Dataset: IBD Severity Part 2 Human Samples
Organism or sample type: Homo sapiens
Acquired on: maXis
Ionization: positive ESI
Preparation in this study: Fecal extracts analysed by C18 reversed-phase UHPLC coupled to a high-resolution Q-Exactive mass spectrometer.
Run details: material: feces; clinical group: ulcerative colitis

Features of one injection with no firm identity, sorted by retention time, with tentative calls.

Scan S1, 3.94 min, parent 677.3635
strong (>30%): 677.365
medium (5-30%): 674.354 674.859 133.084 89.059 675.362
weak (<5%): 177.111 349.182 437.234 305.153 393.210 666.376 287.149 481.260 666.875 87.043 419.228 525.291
Low-mass fragments fit 89.059 C4H9O2+, 87.043 C4H7O2+.

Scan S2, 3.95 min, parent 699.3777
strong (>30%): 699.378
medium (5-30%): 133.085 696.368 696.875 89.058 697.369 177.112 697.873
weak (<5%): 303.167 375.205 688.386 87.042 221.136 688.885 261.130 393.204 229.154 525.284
Low-mass fragments fit 89.058 C4H9O2+, 87.042 C4H7O2+.

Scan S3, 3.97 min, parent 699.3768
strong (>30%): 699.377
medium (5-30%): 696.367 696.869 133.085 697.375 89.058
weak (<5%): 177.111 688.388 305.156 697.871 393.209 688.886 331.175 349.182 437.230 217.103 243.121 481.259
Low-mass fragments fit 89.058 C4H9O2+.
